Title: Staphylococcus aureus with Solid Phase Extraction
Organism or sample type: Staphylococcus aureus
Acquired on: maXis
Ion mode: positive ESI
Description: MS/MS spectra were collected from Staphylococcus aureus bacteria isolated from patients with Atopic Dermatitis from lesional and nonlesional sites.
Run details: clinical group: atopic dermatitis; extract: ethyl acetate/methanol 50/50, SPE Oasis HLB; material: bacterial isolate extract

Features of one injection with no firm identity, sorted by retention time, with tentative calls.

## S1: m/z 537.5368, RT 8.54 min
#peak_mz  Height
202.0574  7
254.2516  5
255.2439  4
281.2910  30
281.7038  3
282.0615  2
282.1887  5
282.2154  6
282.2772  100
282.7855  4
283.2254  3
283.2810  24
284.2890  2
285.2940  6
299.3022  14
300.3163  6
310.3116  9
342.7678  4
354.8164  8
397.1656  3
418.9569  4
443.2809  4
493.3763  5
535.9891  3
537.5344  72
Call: Ion C34H69N2O2+, likely [M+H]+ of C34H68N2O2; structure open. This scan alone may not settle the call.
Ranked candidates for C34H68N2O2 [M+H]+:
- N-[2-(hexadecanoylamino)ethyl]hexadecanamide, CCCCCCCCCCCCCCCC(=O)NCCNC(=O)CCCCCCCCCCCCCCC 45%
- something else 55%

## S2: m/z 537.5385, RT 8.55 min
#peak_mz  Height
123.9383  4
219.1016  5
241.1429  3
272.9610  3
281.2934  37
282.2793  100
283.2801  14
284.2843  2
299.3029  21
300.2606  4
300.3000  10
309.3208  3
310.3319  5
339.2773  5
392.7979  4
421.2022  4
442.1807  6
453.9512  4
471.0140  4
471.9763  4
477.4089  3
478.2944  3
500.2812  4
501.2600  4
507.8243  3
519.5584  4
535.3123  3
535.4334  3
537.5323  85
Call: Assigned ions: 282.2793 C18H36NO+, 281.2934 C18H37N2+. Tentatively N-[2-(hexadecanoylamino)ethyl]hexadecanamide, CCCCCCCCCCCCCCCC(=O)NCCNC(=O)CCCCCCCCCCCCCCC or a related isomer (C34H68N2O2, [M+H]+).
Ranked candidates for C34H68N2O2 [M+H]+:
- N-[2-(hexadecanoylamino)ethyl]hexadecanamide, CCCCCCCCCCCCCCCC(=O)NCCNC(=O)CCCCCCCCCCCCCCC 68%
- something else 32%

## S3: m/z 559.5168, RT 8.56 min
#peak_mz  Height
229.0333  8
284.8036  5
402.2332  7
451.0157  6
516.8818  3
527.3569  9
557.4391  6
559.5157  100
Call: Best ion formula, uncertain: C34H68N2NaO2+. This ion alone may not settle the call.

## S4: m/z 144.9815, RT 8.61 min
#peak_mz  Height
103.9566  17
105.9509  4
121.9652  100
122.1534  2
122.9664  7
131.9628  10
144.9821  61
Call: Likely inorganic or metal-containing ion.

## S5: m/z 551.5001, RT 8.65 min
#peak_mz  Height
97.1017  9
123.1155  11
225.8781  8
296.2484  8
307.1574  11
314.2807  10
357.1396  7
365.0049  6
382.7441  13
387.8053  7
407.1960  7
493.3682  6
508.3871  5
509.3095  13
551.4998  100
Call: Best ion formula, uncertain: C35H67O4+. This scan alone may not settle the call.

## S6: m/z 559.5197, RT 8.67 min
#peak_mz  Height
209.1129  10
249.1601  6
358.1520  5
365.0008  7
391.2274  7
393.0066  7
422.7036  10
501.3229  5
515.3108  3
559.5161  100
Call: Best ion formula, uncertain: C34H68N2NaO2+. This ion alone may not settle the call.

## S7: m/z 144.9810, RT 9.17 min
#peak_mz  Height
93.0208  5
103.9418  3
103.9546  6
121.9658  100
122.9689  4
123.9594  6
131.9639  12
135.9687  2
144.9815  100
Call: Likely inorganic or metal-containing ion.

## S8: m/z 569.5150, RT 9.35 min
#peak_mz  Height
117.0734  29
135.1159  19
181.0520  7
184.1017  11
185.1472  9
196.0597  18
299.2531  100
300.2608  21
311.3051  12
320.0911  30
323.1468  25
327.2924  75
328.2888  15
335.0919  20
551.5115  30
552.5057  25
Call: Best ion formula, uncertain: C35H69O5+. Much of the strong signal is not assigned to this ion.

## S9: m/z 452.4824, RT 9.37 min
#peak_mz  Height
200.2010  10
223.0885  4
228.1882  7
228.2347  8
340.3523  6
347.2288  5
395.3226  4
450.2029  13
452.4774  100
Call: Best ion formula, uncertain: C30H62NO+. This scan alone may not settle the call.

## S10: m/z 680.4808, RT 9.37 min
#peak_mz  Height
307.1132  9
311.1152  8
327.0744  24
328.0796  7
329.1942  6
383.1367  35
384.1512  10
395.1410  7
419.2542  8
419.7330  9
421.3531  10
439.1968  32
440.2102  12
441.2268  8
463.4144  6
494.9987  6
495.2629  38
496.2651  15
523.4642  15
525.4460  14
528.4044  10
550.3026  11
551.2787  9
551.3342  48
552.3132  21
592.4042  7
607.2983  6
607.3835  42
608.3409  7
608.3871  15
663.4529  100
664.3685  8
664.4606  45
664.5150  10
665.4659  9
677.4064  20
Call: Precursor loses NH3 to 663.4529. Fragments: 663.4529 C42H64O4P+, 607.3835 C38H56O4P+, 495.2629 C30H40O4P+, 439.1968 C26H32O4P+, 383.1367 C22H24O4P+, 327.0744 C18H16O4P+. [M+NH4]+ of C42H63O4P, probably Tris(2,4-di-tert-butylphenyl)phosphate, CC(C)(C)c1ccc(OP(=O)(Oc2ccc(C(C)(C)C)cc2C(C)(C)C)Oc2ccc(C(C)(C)C)cc2C(C)(C)C)c(C(C)(C)C)c1.
Ranked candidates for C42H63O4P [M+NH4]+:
- Tris(2,4-di-tert-butylphenyl)phosphate, CC(C)(C)c1ccc(OP(=O)(Oc2ccc(C(C)(C)C)cc2C(C)(C)C)Oc2ccc(C(C)(C)C)cc2C(C)(C)C)c(C(C)(C)C)c1 79%
- something else 21%

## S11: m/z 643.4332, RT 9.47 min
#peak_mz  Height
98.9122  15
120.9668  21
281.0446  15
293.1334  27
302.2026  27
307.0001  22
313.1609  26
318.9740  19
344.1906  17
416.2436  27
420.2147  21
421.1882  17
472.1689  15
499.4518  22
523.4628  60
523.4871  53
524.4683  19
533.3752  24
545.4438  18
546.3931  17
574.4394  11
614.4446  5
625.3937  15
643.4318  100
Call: Assigned ions: 499.4518 C32H60NaO2+, 120.9668 C2H2O4P+. A weak lead: PA 30:0, C33H65O8P, [M+Na]+.

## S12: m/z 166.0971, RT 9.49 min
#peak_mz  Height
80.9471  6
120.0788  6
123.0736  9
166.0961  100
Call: Best ion formula, uncertain: C8H12N3O+. This scan alone may not settle the call.

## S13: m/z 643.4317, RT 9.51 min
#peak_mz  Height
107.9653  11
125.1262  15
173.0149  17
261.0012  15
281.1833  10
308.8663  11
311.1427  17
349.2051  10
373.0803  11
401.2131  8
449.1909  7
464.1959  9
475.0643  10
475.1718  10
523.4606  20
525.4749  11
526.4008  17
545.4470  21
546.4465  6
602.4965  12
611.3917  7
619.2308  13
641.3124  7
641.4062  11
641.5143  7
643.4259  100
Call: Best ion formula, uncertain: C35H64O8P+.

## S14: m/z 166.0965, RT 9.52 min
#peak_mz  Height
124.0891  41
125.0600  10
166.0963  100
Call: The ion is C8H12N3O+. This scan alone may not settle the call.

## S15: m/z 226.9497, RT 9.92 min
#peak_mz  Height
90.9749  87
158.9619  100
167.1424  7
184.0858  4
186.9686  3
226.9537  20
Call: Likely salt cluster ion: C3H3O6Na4+. This scan alone may not settle the call.

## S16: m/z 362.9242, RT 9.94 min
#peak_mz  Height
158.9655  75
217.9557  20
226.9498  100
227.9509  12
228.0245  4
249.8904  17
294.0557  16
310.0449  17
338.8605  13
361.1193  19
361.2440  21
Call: Likely inorganic or metal-containing ion.

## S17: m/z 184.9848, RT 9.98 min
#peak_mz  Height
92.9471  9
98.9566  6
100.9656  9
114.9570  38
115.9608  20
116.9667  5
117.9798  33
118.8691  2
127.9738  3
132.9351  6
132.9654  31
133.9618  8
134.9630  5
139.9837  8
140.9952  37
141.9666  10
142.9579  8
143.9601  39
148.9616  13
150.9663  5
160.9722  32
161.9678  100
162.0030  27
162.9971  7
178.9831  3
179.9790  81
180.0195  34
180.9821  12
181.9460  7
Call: Likely inorganic or metal-containing ion. This scan alone may not settle the call.

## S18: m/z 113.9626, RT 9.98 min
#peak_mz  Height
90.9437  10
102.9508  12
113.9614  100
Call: Likely iron adduct ion: FeC2H4NO+. This scan alone may not settle the call.
